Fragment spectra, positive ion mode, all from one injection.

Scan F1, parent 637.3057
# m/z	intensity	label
81.0706	6	C6H9+
83.0497	11	C5H7O+
91.0553	3
91.9215	4
95.0859	6	C7H11+
97.1017	3
107.0857	3
109.0277	3
109.1018	4
123.1171	3
147.1172	14	C11H15+
151.0760	3
159.0812	3
163.0166	3
227.0470	3
227.2009	2
239.0471	7	C11H12O4P+
337.0242	50	C11H15O8P2+
393.0870	17	C15H23O8P2+
413.0553	4
469.1182	12	C21H27O8P2+
496.4451	22
501.3580	12	C31H49O5+
525.1071	4
525.1809	53	C25H35O8P2+
581.2441	100	C29H43O8P2+
637.3040	27	C33H51O8P2+ (precursor)
-> Tentatively CC(C)(C)c1ccc(OP2(=O)OCC3(CO2)COP(=O)(Oc2ccc(C(C)(C)C)cc2C(C)(C)C)OC3)c(C(C)(C)C)c1 (C33H50O8P2, [M+H]+). Estimated probability 0.62. Observed at 628 s.
Ranked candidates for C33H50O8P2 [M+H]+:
CC(C)(C)c1ccc(OP2(=O)OCC3(CO2)COP(=O)(Oc2ccc(C(C)(C)C)cc2C(C)(C)C)OC3)c(C(C)(C)C)c1 (0.62)
not listed (0.38)

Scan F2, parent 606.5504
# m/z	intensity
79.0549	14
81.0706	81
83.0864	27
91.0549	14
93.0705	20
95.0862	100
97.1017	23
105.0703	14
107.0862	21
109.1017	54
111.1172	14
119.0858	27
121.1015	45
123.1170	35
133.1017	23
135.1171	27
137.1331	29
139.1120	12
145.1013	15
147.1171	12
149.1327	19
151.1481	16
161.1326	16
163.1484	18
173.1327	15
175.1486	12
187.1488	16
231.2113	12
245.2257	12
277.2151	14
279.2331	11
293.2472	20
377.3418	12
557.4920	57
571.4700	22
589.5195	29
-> Fragments with one fitting formula: 173.1327 C13H17+, 163.1484 C12H19+, 161.1326 C12H17+, 151.1481 C11H19+, 149.1327 C11H17+, 147.1171 C11H15+, 145.1013 C11H13+, 139.1120 C9H15O+, 137.1331 C10H17+, 135.1171 C10H15+, 133.1017 C10H13+, 123.1170 C9H15+, 121.1015 C9H13+, 119.0858 C9H11+, 111.1172 C8H15+, 109.1017 C8H13+, 107.0862 C8H11+, 105.0703 C8H9+, 97.1017 C7H13+, 95.0862 C7H11+, 93.0705 C7H9+, 91.0549 C7H7+, 83.0864 C6H11+, 81.0706 C6H9+, 79.0549 C6H7+. Observed at 668 s.

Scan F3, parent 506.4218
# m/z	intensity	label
81.0704	7	C6H9+
83.0860	3
95.0861	10	C7H11+
97.1017	5	C7H13+
109.1016	7	C8H13+
121.1021	4
123.1167	6	C9H15+
131.0684	3
135.1172	5	C10H15+
137.0959	3
137.9248	4
149.0966	11	C10H13O+
163.1125	6	C11H15O+
165.0913	100	C10H13O2+
175.1123	5	C12H15O+
177.0910	7	C11H13O2+
179.0700	10	C10H11O3+
191.1071	9	C12H15O2+
205.1228	24	C13H17O2+
256.2520	3
278.2501	4
291.2701	5	C20H35O+
341.2416	12
342.2454	23
415.3179	7
425.3406	5
443.3522	51	C29H47O3+
470.3449	5
-> Best ion formula, uncertain: C31H56NO4+. Estimated probability 0.62. Observed at 642 s.
Ranked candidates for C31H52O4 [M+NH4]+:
CCOC(=O)C(C)CCCC(C)CCCC(C)CCCC1(C)CCc2c(C)c(O)c(C)c(C)c2O1 (in silico) (0.16)
not listed (0.84)

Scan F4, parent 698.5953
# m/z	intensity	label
81.0707	33	C6H9+
83.0863	12	C6H11+
87.0924	6
93.0703	11	C7H9+
95.0862	31	C7H11+
97.1019	10	C7H13+
105.0708	6	C8H9+
107.0860	11	C8H11+
109.1014	16	C8H13+
121.1015	18	C9H13+
123.1173	9	C9H15+
124.0873	6
126.1026	9
133.1015	8	C10H13+
135.1167	8	C10H15+
145.1020	7	C11H13+
147.1171	12	C11H15+
159.1180	8	C12H15+
161.1326	9	C12H17+
163.1483	12	C12H19+
165.1274	6	C11H17O+
175.1486	7	C13H19+
181.1232	6	C11H17O2+
183.0763	6
243.2112	8	C18H27+
261.2209	17
263.2373	9	C18H31O+
335.2576	8	C21H35O3+
337.2734	80	C21H37O3+
339.2902	15	C21H39O3+
339.6709	7
401.4411	7
525.4692	7
567.4058	7
599.5037	100	C39H67O4+
617.5138	83	C39H69O5+
-> Best ion formula, uncertain: C41H80NO7+. Estimated probability 0.55. Observed at 658 s.

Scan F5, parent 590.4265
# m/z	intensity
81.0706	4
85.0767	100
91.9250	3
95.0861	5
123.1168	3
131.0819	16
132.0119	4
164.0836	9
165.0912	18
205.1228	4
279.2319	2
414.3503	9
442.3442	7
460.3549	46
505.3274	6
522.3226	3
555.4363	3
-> Fragments with one fitting formula: 131.0819 C5H11N2O2+, 85.0767 C4H9N2+. Observed at 645 s.

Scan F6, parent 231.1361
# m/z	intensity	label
81.0455	8	C4H5N2+
83.0611	9	C4H7N2+
95.0609	16	C5H7N2+
98.0719	9	C4H8N3+
107.0610	9	C6H7N2+
108.0562	16	C5H6N3+
109.0765	9	C6H9N2+
110.0719	20	C5H8N3+
111.0798	12
112.0874	13	C5H10N3+
120.0564	6	C6H6N3+
121.0766	7	C7H9N2+
122.0717	20	C6H8N3+
124.0876	10	C6H10N3+
134.0717	13	C7H8N3+
135.0672	7	C6H7N4+
136.0874	9	C7H10N3+
137.0823	13	C6H9N4+
146.0718	6	C8H8N3+
147.0671	8	C7H7N4+
148.0870	21	C8H10N3+
149.0824	49	C7H9N4+
150.0904	11	C7H10N4+•
151.0981	20	C7H11N4+
161.0827	8	C8H9N4+
163.0981	19	C8H11N4+
173.0824	15	C9H9N4+
175.0980	8	C9H11N4+
187.0984	7	C10H11N4+
188.0940	10	C9H10N5+
189.1137	25	C10H13N4+
190.1088	57	C9H12N5+
191.1169	22	C9H13N5+•
204.1247	14	C10H14N5+
214.1094	21	C11H12N5+
231.1363	100	C11H15N6+ (precursor)
-> Best ion formula, uncertain: C11H15N6+. Another ion of the same compound would help confirm this. Estimated probability 0.87. Observed at 665 s.

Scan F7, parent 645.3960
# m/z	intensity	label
91.9239	15
199.0228	5	C6H8NaO6+
315.3333	5
368.0527	5
469.3669	100	C29H50NaO3+
606.1917	5
645.3968	43	C35H58NaO9+ (precursor)
-> The ion is C35H58NaO9+. This scan alone may not settle the call. Estimated probability 0.94. Observed at 614 s.

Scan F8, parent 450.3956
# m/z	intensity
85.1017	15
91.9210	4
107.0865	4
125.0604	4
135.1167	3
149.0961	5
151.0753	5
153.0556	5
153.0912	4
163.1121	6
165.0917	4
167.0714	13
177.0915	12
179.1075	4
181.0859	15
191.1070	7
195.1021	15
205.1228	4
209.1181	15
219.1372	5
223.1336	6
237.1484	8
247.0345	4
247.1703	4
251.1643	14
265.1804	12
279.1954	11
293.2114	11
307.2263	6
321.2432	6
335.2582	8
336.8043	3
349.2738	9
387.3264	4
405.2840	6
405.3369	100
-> Formula candidates: C28H52NO3+ (96% of fragment height). If right, neutral C28H51NO3, [M+H]+. Assuming C28H52NO3+: fragment formulas: 405.3369 C26H45O3+, 387.3264 C26H43O2+, 349.2738 C22H37O3+, 335.2582 C21H35O3+, 321.2432 C20H33O3+, 307.2263 C19H31O3+, 293.2114 C18H29O3+, 279.1954 C17H27O3+, 265.1804 C16H25O3+, 251.1643 C15H23O3+, 247.1703 C16H23O2+, 237.1484 C14H21O3+, 223.1336 C13H19O3+, 209.1181 C12H17O3+, 195.1021 C11H15O3+, 191.1070 C12H15O2+, 181.0859 C10H13O3+, 179.1075 C11H15O2+, 177.0915 C11H13O2+, 167.0714 C9H11O3+, 163.1121 C11H15O+, 153.0912 C9H13O2+, 153.0556 C8H9O3+, 151.0753 C9H11O2+, 149.0961 C10H13O+, 125.0604 C7H9O2+, 107.0865 C8H11+, 85.1017 C6H13+. Observed at 667 s.

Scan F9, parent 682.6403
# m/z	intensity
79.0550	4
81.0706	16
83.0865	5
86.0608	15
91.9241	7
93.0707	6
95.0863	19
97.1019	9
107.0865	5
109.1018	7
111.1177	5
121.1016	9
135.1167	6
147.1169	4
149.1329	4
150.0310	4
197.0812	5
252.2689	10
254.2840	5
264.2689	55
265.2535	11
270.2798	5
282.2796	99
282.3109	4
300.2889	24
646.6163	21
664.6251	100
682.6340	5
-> Fragments with one fitting formula: 135.1167 C10H15+, 121.1016 C9H13+, 109.1018 C8H13+, 97.1019 C7H13+, 95.0863 C7H11+, 93.0707 C7H9+, 86.0608 C4H8NO+, 81.0706 C6H9+. Observed at 645 s.

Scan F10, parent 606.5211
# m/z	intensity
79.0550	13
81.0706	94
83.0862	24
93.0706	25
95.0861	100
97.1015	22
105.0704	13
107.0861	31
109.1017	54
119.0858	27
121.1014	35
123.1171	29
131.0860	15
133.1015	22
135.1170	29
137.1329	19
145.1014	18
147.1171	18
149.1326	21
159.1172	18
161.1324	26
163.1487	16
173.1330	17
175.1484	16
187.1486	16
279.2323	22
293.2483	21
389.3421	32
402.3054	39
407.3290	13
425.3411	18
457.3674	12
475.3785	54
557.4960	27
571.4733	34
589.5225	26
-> Fragments with one fitting formula: 173.1330 C13H17+, 163.1487 C12H19+, 161.1324 C12H17+, 159.1172 C12H15+, 149.1326 C11H17+, 147.1171 C11H15+, 145.1014 C11H13+, 137.1329 C10H17+, 135.1170 C10H15+, 133.1015 C10H13+, 131.0860 C10H11+, 123.1171 C9H15+, 121.1014 C9H13+, 119.0858 C9H11+, 109.1017 C8H13+, 107.0861 C8H11+, 105.0704 C8H9+, 97.1015 C7H13+, 95.0861 C7H11+, 93.0706 C7H9+, 83.0862 C6H11+, 81.0706 C6H9+, 79.0550 C6H7+. Formula candidates: C36H68N3O4+ (86% of fragment height). Observed at 674 s.

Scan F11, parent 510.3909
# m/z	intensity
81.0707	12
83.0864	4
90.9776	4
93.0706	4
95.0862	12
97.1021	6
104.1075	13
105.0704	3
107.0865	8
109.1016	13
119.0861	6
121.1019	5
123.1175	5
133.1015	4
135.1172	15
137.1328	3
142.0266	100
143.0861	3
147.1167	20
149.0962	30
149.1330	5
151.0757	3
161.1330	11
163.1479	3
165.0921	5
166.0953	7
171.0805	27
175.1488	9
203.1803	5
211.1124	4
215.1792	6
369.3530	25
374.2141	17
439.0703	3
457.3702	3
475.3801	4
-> Fragments with one fitting formula: 165.0921 C10H13O2+, 161.1330 C12H17+, 147.1167 C11H15+, 135.1172 C10H15+, 123.1175 C9H15+, 121.1019 C9H13+, 119.0861 C9H11+, 109.1016 C8H13+, 107.0865 C8H11+, 104.1075 C5H14NO+, 97.1021 C7H13+, 95.0862 C7H11+, 81.0707 C6H9+. Formula candidates: C26H57NO6P+ (91% of fragment height). Observed at 621 s.

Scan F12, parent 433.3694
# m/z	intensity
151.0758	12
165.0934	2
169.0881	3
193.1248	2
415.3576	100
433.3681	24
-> Formula candidates: C28H49O3+ (58% of fragment height). If right, neutral C28H48O3, [M+H]+. Assuming C28H49O3+: peaks explained: 415.3576 C28H47O2+, 151.0758 C9H11O2+. Observed at 653 s.

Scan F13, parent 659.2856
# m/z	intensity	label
91.9222	7
98.9848	12
109.0287	13	C6H5O2+
120.9662	7
155.0109	9
164.0084	7	C6H5NaO4+•
173.0213	6
191.1610	6
207.0057	15
346.0103	7
387.9089	7
487.1817	7	C26H33O5P2+
523.3321	10	C31H49NaO3P+
659.2876	100	C33H50NaO8P2+ (precursor)
-> Tentatively CC(C)(C)c1ccc(OP2(=O)OCC3(CO2)COP(=O)(Oc2ccc(C(C)(C)C)cc2C(C)(C)C)OC3)c(C(C)(C)C)c1 (C33H50O8P2, [M+Na]+). Another ion of the same compound would help confirm this. Estimated probability 0.57. Observed at 628 s.

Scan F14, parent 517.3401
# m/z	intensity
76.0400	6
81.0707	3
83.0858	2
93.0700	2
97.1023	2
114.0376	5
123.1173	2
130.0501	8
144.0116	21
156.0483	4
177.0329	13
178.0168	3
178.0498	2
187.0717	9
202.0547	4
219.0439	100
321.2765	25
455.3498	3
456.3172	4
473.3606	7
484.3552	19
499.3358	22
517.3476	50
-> Fragments with one fitting formula: 130.0501 C5H8NO3+, 76.0400 C2H6NO2+. Observed at 619 s.

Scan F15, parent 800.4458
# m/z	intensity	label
194.0429	5	C7H9NNaO4+
201.0310	10
267.0408	3
297.0514	6
315.0630	10
330.0734	3
338.0953	2
372.0841	100
800.4432	24	C41H67N3NaO9S+ (precursor)
-> Best ion formula, uncertain: C41H67N3NaO9S+. Estimated probability 0.50. Observed at 650 s.
Ranked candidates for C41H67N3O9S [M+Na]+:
CC(=O)NC(CCC(=O)NC(CSCc1c(O)c(C)c(C)c2c1CCC(C)(CCCC(C)CCCC(C)CCCC(C)C)O2)C(=O)NCC(=O)O)C(=O)O (in silico) (0.14)
not listed (0.86)

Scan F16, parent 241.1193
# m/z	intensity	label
81.0453	8	C4H5N2+
84.0564	4	C3H6N3+
90.9773	16
95.0610	9	C5H7N2+
110.0713	4
118.0403	7	C6H4N3+
120.0562	7	C6H6N3+
122.0718	10	C6H8N3+
132.0558	9	C7H6N3+
133.0642	5
134.0713	13	C7H8N3+
136.0869	7	C7H10N3+
146.0715	14	C8H8N3+
158.0711	12	C9H8N3+
158.9645	35
159.0666	40	C8H7N4+
160.0748	23	C8H8N4+•
161.0820	13	C8H9N4+
173.0822	27	C9H9N4+
175.0977	9	C9H11N4+
185.0829	5	C10H9N4+
187.0981	10	C10H11N4+
198.0783	5	C10H8N5+
199.0972	13
200.0929	97	C10H10N5+
201.1004	24
214.1087	20	C11H12N5+
218.1057	5
241.1200	100	C12H13N6+ (precursor)
-> Best ion formula, uncertain: C12H13N6+. Estimated probability 0.80. Observed at 672 s.

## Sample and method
Sample origin: Mus musculus
Mass spectrometer: Q Exactive
Run details: method: C18 reverse phase, positive ESI, Q Exactive; extract: methanol-water (4:1); treatment: normal chow diet (control); health: healthy; time: day 96; material: feces
Data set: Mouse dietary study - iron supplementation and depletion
